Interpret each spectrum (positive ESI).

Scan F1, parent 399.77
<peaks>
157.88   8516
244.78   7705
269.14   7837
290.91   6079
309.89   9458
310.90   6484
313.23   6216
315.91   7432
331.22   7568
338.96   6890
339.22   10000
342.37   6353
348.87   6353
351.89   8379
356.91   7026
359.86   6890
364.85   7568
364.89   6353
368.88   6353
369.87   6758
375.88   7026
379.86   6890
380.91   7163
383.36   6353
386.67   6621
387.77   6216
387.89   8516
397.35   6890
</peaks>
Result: Likely inorganic or metal-containing ion. Estimated probability 0.65. RT = 2897 s

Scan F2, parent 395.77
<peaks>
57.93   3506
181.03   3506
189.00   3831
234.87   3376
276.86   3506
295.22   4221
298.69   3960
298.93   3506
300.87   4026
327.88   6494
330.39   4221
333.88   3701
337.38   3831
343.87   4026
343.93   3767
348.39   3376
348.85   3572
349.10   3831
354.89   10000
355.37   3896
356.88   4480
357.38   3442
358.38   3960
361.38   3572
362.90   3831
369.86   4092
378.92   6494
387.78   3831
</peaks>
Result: Likely inorganic or metal-containing ion. Estimated probability 0.65. RT = 2897 s

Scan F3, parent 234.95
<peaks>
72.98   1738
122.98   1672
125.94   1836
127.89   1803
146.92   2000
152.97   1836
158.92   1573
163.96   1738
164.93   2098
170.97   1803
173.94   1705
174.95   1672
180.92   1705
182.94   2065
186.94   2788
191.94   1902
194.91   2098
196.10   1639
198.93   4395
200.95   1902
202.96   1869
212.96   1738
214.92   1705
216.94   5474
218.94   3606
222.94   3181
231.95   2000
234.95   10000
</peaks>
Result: Likely inorganic or metal-containing ion. Estimated probability 0.65. RT = 2898 s

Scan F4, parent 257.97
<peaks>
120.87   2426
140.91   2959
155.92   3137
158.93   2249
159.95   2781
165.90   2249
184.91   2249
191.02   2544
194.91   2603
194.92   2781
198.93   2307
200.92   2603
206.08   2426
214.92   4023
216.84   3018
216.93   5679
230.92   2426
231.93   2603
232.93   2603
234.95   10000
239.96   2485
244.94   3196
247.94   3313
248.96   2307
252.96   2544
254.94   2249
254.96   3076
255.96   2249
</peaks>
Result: Likely inorganic or metal-containing ion. Estimated probability 0.65. RT = 2900 s

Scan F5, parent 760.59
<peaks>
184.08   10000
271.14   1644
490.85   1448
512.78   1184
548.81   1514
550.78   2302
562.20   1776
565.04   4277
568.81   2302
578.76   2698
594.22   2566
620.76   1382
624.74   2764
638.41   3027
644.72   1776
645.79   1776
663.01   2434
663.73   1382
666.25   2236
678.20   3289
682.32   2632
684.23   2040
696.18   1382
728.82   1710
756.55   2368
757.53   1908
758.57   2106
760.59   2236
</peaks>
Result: Tentatively the lipid PC 34:1 (C42H82NO8P, [M+H]+). RT = 2908 s

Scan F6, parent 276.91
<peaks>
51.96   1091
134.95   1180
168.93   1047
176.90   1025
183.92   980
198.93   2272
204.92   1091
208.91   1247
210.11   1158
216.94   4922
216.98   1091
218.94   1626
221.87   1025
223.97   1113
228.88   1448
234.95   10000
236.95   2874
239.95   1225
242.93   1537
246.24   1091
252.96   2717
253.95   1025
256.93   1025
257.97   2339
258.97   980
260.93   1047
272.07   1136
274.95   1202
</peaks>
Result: Likely inorganic or metal-containing ion. Estimated probability 0.65. RT = 2913 s

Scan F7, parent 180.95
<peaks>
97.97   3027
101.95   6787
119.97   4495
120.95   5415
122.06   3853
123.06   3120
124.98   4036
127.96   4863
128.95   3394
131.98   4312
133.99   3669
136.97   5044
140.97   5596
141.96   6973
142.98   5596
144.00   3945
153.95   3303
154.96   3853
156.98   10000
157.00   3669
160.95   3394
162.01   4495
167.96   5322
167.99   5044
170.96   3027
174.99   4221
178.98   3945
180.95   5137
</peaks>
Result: Likely inorganic or metal-containing ion. Estimated probability 0.65. RT = 2929 s

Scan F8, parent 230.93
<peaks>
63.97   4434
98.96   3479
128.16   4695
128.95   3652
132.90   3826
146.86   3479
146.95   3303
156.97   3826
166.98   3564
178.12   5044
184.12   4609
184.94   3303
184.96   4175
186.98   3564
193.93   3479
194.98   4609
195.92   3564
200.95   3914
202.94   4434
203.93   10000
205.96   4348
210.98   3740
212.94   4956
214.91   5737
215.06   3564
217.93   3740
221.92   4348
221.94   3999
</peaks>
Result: Likely inorganic or metal-containing ion. Estimated probability 0.65. RT = 2933 s

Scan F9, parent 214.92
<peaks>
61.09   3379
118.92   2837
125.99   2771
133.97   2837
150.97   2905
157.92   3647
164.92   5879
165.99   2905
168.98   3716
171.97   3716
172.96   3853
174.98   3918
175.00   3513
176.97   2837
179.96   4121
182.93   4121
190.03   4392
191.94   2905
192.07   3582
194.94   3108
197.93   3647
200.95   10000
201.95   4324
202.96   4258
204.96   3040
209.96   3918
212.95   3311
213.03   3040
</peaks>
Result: Likely inorganic or metal-containing ion. Estimated probability 0.65. RT = 2935 s

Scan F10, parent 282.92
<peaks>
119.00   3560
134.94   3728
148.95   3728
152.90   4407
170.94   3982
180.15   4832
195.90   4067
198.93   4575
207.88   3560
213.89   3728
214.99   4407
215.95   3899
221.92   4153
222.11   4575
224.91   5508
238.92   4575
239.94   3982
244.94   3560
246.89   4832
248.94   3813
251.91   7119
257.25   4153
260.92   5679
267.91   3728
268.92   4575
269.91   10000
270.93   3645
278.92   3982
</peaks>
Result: Likely inorganic or metal-containing ion. Estimated probability 0.65. RT = 2937 s

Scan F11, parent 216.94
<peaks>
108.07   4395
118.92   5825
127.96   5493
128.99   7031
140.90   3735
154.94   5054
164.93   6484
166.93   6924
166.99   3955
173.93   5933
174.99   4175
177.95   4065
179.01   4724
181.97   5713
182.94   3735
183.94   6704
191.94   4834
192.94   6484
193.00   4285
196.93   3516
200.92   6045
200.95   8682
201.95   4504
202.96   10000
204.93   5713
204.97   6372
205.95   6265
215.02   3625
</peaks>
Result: Likely inorganic or metal-containing ion. Estimated probability 0.65. RT = 2946 s

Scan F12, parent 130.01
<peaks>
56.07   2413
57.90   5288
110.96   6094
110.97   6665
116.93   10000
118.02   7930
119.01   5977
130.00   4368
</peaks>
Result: Likely inorganic or metal-containing ion. Estimated probability 0.65. RT = 2949 s

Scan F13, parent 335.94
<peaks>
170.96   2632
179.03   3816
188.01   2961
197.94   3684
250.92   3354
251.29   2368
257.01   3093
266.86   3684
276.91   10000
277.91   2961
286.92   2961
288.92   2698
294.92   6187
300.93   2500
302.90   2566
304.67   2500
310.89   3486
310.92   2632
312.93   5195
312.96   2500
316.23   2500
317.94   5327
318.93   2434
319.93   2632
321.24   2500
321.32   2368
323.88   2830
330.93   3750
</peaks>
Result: Likely inorganic or metal-containing ion. Estimated probability 0.65. RT = 2959 s

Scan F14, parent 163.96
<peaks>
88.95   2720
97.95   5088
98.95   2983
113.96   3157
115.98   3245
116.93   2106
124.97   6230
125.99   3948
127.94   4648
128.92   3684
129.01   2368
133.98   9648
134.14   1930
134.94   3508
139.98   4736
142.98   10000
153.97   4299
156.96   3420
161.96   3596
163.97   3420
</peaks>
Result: Likely inorganic or metal-containing ion. Estimated probability 0.65. RT = 2960 s

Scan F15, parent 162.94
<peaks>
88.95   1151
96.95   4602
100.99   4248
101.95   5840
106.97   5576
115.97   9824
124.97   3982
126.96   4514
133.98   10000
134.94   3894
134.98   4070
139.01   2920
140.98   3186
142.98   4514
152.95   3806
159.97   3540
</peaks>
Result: Likely inorganic or metal-containing ion. Estimated probability 0.65. RT = 2965 s

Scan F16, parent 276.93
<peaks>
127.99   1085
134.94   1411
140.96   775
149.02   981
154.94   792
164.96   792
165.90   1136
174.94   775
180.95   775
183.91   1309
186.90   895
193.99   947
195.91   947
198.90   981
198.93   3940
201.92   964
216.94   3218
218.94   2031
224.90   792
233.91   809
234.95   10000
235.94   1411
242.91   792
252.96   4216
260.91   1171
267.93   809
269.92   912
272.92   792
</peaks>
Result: Likely inorganic or metal-containing ion. Estimated probability 0.65. RT = 2968 s

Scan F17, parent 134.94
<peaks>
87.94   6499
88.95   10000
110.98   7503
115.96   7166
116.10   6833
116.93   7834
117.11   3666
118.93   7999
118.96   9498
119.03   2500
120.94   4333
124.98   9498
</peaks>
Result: Likely inorganic or metal-containing ion. Estimated probability 0.65. RT = 2977 s

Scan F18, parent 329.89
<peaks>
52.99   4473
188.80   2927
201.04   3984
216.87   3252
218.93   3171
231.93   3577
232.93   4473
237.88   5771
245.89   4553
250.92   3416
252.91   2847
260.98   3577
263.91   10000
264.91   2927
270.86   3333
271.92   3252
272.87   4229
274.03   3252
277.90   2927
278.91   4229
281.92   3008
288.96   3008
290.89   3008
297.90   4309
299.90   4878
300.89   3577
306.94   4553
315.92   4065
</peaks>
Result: Likely inorganic or metal-containing ion. Estimated probability 0.65. RT = 2978 s

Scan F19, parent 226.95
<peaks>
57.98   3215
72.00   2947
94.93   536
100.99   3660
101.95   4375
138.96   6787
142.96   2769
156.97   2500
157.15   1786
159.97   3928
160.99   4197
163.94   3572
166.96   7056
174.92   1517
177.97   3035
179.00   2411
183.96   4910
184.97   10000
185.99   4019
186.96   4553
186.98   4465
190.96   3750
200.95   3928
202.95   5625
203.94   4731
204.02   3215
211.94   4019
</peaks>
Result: Likely inorganic or metal-containing ion. Estimated probability 0.65. RT = 2983 s

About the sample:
Source: Mus musculus
Mass spectrometer: maXis
Material: brain
Project: Autism MIA mouse model 20140808
Repository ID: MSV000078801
